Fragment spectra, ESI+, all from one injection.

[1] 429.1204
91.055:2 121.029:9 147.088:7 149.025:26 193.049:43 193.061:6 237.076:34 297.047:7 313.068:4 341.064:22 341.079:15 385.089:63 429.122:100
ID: [M+H]+ of C22H20O9; a weak lead is O=C1OCCOCCOC(=O)c2ccc(cc2)C(=O)OCCOC(=O)c2ccc1cc2 or something close to it. RT = 4.4 min.
Candidates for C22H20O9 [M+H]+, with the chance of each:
  O=C1OCCOCCOC(=O)c2ccc(cc2)C(=O)OCCOC(=O)c2ccc1cc2 (0.41)
  O=C1OCCOCCOC(=O)c2cccc(c2)C(=O)OCCOC(=O)c2cccc1c2 (0.19)
  O=C1OCCOCCOC(=O)c2ccccc2C(=O)OCCOC(=O)c2ccccc21 (0.04)
  other (0.36)
Assigned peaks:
  429.122: precursor
  385.089: C20H17O8+ (C2H4O lost)
  341.064: C18H13O7+ (C4H8O2 lost)
  237.076: C12H13O5+ (C10H8O4 lost)
  193.049: C10H9O4+
  149.025: C8H5O3+
  121.029: C7H5O2+

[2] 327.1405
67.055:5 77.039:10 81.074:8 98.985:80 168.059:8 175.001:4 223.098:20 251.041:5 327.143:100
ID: Ion C14H24NaO7+, likely [M+Na]+ of C14H24O7; structure open. Another ion of the same compound would help confirm this. RT = 4.2 min.
Assigned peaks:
  327.143: precursor
  223.098: C12H15O4+ (C2H9NaO3 lost)
  77.039: C6H5+
  67.055: C5H7+

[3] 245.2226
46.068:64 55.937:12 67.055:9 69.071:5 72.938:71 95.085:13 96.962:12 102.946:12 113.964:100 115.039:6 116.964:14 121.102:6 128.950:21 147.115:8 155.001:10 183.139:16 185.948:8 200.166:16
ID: Precursor loses C2H7N to 200.166. By mass alone: 69.071 C5H9+, 67.055 C5H7+. RT = 4.0 min

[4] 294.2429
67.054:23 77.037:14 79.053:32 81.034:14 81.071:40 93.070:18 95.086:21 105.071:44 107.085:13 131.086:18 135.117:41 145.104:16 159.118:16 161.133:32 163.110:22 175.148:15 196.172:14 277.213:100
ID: Ion formula probably C18H32NO2+. RT = 4.5 min.
Candidates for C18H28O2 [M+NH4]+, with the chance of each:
  19 norandrosterone, CC12CCC3C4CCC(O)CC4CCC3C1CCC2=O (0.14)
  17beta-hydroxy-5beta-estran-3-one, CC12CCC3C4CCC(=O)CC4CCC3C1CCC2O (0.05)
  CC12CCCC1C1CCC3OC(=O)CCC3(C)C1CC2 (0.04)
  other (0.77)
Assigned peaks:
  175.148: C13H19+ (C5H13NO2 lost)
  161.133: C12H17+ (C6H15NO2 lost)
  159.118: C12H15+ (C6H17NO2 lost)
  135.117: C10H15+ (C8H17NO2 lost)
  131.086: C10H11+ (C8H21NO2 lost)
  107.085: C8H11+ (C10H21NO2 lost)
  105.071: C8H9+ (C10H23NO2 lost)
  95.086: C7H11+ (C11H21NO2 lost)
  93.070: C7H9+
  81.071: C6H9+
  81.034: C5H5O+
  77.037: C6H5+
  67.054: C5H7+

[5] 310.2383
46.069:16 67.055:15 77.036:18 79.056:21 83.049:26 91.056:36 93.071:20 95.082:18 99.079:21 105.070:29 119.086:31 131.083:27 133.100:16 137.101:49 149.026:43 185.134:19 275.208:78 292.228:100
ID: Composition C18H32NO3+; not identified further. Some main peaks are unassigned, so the spectrum may be mixed. RT = 4.2 min

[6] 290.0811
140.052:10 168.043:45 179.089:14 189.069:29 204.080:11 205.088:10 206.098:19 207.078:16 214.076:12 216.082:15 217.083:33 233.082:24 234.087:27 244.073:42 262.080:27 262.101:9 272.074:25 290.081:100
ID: Composition C18H12NO3+; not identified further. This scan alone may not settle the call. RT = 4.4 min

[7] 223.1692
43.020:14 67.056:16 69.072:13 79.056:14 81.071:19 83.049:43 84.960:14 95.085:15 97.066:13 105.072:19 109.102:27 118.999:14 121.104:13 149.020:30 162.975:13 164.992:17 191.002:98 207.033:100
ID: Ion C14H23O2+, likely [M+H]+ of C14H22O2; structure open. Some main peaks are unassigned, so the spectrum may be mixed. RT = 4.5 min

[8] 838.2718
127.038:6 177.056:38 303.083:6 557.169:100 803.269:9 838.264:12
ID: Ion formula probably C38H48NO20+. This scan alone may not settle the call. RT = 4.2 min.
Candidates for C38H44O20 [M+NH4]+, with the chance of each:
  COc1cc(C=CC(=O)OCC2OC(COC(C)=O)(OC3OC(COC(C)=O)C(O)C(O)C3OC(C)=O)C(OC(=O)C=Cc3ccc(O)c(OC)c3)C2O)ccc1O (0.15)
  other (0.85)
Assigned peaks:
  177.056: C10H9O3+
  127.038: C6H7O3+

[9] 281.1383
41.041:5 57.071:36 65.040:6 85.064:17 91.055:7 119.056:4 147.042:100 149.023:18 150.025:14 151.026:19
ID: Ion C15H21O5+, likely [M+H]+ of C15H20O5; structure open. Some main peaks are unassigned, so the spectrum may be mixed. RT = 4.3 min

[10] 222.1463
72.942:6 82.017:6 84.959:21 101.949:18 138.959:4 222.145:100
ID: Composition C11H21NNaO2+; not identified further. Another ion of the same compound would help confirm this. RT = 4.0 min

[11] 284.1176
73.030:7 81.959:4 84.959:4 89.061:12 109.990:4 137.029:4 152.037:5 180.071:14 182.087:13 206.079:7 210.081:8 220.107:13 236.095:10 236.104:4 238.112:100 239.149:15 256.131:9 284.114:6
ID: Precursor loses CH2O2 to 238.112. By mass alone: 89.061 C4H9O2+, 73.030 C3H5O2+. RT = 4.1 min

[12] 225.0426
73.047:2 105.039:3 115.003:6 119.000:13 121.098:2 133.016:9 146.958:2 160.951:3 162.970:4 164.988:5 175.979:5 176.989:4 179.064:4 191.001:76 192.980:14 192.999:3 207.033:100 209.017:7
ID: Likely siloxane background ion. RT = 4.1 min

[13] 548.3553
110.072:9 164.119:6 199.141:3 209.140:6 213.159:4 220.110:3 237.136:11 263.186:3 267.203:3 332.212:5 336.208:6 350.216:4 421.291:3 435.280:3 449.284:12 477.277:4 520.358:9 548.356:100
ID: Ion C27H46N7O5+, likely [M+H]+ of C27H45N7O5; structure open. RT = 4.4 min.
Assigned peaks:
  548.356: precursor
  520.358: C26H46N7O4+ (CO lost)
  449.284: C22H37N6O4+ (C5H9NO lost)
  435.280: C26H35N4O2+ (CH11N3O3 lost)
  421.291: C21H37N6O3+ (C6H9NO2 lost)
  267.203: C10H27N4O4+
  237.136: C11H17N4O2+
  213.159: C11H21N2O2+
  164.119: C9H14N3+
  110.072: C5H8N3+

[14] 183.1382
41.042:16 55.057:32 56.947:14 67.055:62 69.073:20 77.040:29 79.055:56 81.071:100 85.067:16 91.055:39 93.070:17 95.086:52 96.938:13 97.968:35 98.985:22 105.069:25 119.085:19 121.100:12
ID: Ion C11H19O2+, likely [M+H]+ of C11H18O2; structure open. RT = 4.0 min.
Assigned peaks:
  119.085: C9H11+ (C2H8O2 lost)
  105.069: C8H9+ (C3H10O2 lost)
  95.086: C7H11+ (C4H8O2 lost)
  93.070: C7H9+ (C4H10O2 lost)
  91.055: C7H7+ (C4H12O2 lost)
  81.071: C6H9+ (C5H10O2 lost)
  79.055: C6H7+ (C5H12O2 lost)
  77.040: C6H5+ (C5H14O2 lost)
  67.055: C5H7+ (C6H12O2 lost)

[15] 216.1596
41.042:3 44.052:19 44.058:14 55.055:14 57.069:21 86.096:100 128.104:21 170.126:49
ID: Tentatively Ethyl 3-(N-butylacetamido)propionate, CCCCN(CCC(=O)OCC)C(C)=O (C11H21NO3, [M+H]+). RT = 4.4 min.
Candidates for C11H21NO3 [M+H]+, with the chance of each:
  Ethyl 3-(N-butylacetamido)propionate, CCCCN(CCC(=O)OCC)C(C)=O (0.65)
  other (0.35)
Assigned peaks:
  86.096: C5H12N+ (C6H10O3 lost)
  57.069: C4H9+ (C7H13NO3 lost)
  55.055: C4H7+ (C7H15NO3 lost)

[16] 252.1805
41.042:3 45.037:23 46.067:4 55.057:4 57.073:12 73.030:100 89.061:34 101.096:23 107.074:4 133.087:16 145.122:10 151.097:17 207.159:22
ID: [M+NH4]+ of C11H22O5; a weak lead is 2-[2-(2-butoxyethoxy)ethoxy]ethyl formate, CCCCOCCOCCOCCOC=O or something close to it. RT = 4.1 min.
Candidates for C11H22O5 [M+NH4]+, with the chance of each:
  2-[2-(2-butoxyethoxy)ethoxy]ethyl formate, CCCCOCCOCCOCCOC=O (0.42)
  other (0.58)
Assigned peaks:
  207.159: C10H23O4+ (CH3NO lost)
  151.097: C6H15O4+ (C5H11NO lost)
  145.122: C8H17O2+ (C3H9NO3 lost)
  133.087: C6H13O3+ (C5H13NO2 lost)
  101.096: C6H13O+ (C5H13NO4 lost)
  89.061: C4H9O2+ (C7H17NO3 lost)
  73.030: C3H5O2+ (C8H21NO3 lost)

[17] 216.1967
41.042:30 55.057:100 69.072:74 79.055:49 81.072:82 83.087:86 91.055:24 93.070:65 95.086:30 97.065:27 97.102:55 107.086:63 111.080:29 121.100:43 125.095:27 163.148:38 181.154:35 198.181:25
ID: Composition C12H26NO2+; not identified further. RT = 4.5 min.
Candidates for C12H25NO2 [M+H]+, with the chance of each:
  12-hydroxydodecanamide, NC(=O)CCCCCCCCCCCO (0.15)
  3-hydroxydodecanamide, CCCCCCCCCC(O)CC(N)=O (0.07)
  other (0.78)
Assigned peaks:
  163.148: C12H19+ (2 H2O + NH3 lost)
  121.100: C9H13+ (C3H13NO2 lost)
  111.080: C7H11O+ (C5H15NO lost)
  107.086: C8H11+ (C4H15NO2 lost)
  97.102: C7H13+ (C5H13NO2 lost)
  97.065: C6H9O+ (C6H17NO lost)
  95.086: C7H11+ (C5H15NO2 lost)
  93.070: C7H9+ (C5H17NO2 lost)
  91.055: C7H7+ (C5H19NO2 lost)
  83.087: C6H11+ (C6H15NO2 lost)
  81.072: C6H9+ (C6H17NO2 lost)
  79.055: C6H7+ (C6H19NO2 lost)

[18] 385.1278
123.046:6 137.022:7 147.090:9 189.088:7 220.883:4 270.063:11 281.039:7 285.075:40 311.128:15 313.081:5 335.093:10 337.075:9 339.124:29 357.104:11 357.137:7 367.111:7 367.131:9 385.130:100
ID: Ion formula probably C21H21O7+. RT = 4.0 min.
Assigned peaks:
  385.130: precursor
  357.137: C20H21O6+ (CO lost)
  339.124: C20H19O5+ (CH2O2 lost)
  337.075: C19H13O6+ (C2H8O lost)
  335.093: C20H15O5+ (CH6O2 lost)
  311.128: C19H19O4+ (C2H2O3 lost)
  285.075: C16H13O5+ (C5H8O2 lost)
  123.046: C7H7O2+

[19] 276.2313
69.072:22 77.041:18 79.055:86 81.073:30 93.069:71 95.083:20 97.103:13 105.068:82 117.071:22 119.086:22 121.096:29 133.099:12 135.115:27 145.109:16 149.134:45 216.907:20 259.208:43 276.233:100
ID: Ion formula probably C18H30NO+. RT = 4.6 min.
Assigned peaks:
  276.233: precursor
  259.208: C18H27O+ (NH3 lost)
  149.134: C11H17+ (C7H13NO lost)
  119.086: C9H11+ (C9H19NO lost)
  117.071: C9H9+ (C9H21NO lost)
  97.103: C7H13+ (C11H17NO lost)
  93.069: C7H9+ (C11H21NO lost)
  79.055: C6H7+ (C12H23NO lost)

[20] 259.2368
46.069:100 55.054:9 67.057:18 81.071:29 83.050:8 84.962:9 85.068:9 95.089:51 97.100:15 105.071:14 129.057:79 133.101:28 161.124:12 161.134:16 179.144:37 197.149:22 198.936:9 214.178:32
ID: Precursor loses C2H7N to 214.178. By mass alone: 55.054 C4H7+. RT = 4.6 min

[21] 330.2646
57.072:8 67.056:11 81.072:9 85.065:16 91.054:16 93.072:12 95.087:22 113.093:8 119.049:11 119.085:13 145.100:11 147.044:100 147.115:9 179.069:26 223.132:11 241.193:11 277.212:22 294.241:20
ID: Ion formula probably C18H36NO4+. RT = 4.3 min

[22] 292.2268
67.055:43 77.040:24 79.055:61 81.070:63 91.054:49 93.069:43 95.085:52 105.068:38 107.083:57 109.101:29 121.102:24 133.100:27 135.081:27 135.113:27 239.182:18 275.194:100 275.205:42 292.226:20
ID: Composition C18H30NO2+; not identified further. RT = 4.6 min.
Candidates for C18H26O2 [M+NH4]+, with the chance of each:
  Nandrolone, CC12CCC3C4CCC(=O)C=C4CCC3C1CCC2O (0.10)
  (5alpha)-Estrane-3,17-dione, CC12CCC3C4CCC(=O)CC4CCC3C1CCC2=O (0.04)
  19-Nordehydroepiandrosterone, CC12CCC3C4CCC(O)CC4=CCC3C1CCC2=O (0.03)
  other (0.83)
Assigned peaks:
  292.226: precursor
  239.182: C18H23+ (2 H2O + NH3 lost)
  135.081: C9H11O+ (C9H19NO lost)
  121.102: C9H13+ (C9H17NO2 lost)
  109.101: C8H13+ (C10H17NO2 lost)
  95.085: C7H11+ (C11H19NO2 lost)
  93.069: C7H9+ (C11H21NO2 lost)
  91.054: C7H7+
  81.070: C6H9+
  79.055: C6H7+
  67.055: C5H7+

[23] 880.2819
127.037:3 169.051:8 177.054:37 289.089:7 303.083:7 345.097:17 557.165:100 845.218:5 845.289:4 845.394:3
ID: [M+NH4]+ of C40H46O21; a weak lead is COc1cc(C=CC(=O)OCC2OC(COC(C)=O)(OC3OC(COC(C)=O)C(OC(C)=O)C(O)C3OC(C)=O)C(OC(=O)C=Cc3ccc(O)c(OC)c3)C2O)ccc1O or something close to it. RT = 4.3 min.
Candidates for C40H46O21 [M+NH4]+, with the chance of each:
  COc1cc(C=CC(=O)OCC2OC(COC(C)=O)(OC3OC(COC(C)=O)C(OC(C)=O)C(O)C3OC(C)=O)C(OC(=O)C=Cc3ccc(O)c(OC)c3)C2O)ccc1O (0.54)
  COc1cc(C=CC(=O)OCC2OC(COC(C)=O)(OC3OC(COC(C)=O)C(O)C(OC(C)=O)C3OC(C)=O)C(OC(=O)C=Cc3ccc(O)c(OC)c3)C2O)ccc1O (0.17)
  COc1cc(C=CC(=O)OCC2OC(COC(C)=O)(OC3OC(COC(C)=O)C(OC(C)=O)C(OC(C)=O)C3O)C(OC(=O)C=Cc3ccc(O)c(OC)c3)C2O)ccc1O (0.16)
  other (0.13)
Assigned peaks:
  557.165: C28H29O12+
  345.097: C18H17O7+
  177.054: C10H9O3+
  169.051: C8H9O4+

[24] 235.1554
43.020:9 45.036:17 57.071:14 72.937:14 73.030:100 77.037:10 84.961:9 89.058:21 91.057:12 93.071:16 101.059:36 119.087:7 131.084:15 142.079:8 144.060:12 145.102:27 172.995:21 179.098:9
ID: Ion C11H23O5+, likely [M+H]+ of C11H22O5; structure open. This scan alone may not settle the call. RT = 4.1 min.
Candidates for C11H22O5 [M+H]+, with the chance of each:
  2-[2-(2-butoxyethoxy)ethoxy]ethyl formate, CCCCOCCOCCOCCOC=O (0.33)
  other (0.67)
Assigned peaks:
  145.102: C11H13+ (H10O5 lost)
  131.084: C10H11+ (CH12O5 lost)
  119.087: C9H11+ (C2H12O5 lost)
  101.059: C5H9O2+ (C6H14O3 lost)
  93.071: C7H9+ (C4H14O5 lost)
  89.058: C4H9O2+ (C7H14O3 lost)
  73.030: C3H5O2+ (C8H18O3 lost)
  57.071: C4H9+ (C7H14O5 lost)

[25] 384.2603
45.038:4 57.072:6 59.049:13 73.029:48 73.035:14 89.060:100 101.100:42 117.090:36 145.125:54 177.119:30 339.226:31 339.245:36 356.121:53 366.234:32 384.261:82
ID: By mass alone: 89.060 C4H9O2+, 73.029 C3H5O2+, 59.049 C3H7O+, 57.072 C4H9+. Possible markers: 89.060 (polyethylene glycol unit). RT = 4.3 min

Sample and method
Source given for the study: unidentified soil organisms
Acquired on: TripleTOF 5600
This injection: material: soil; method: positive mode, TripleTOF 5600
Dataset: Nitrogen deposition soil samples
Tags: untargeted soil metabolomics
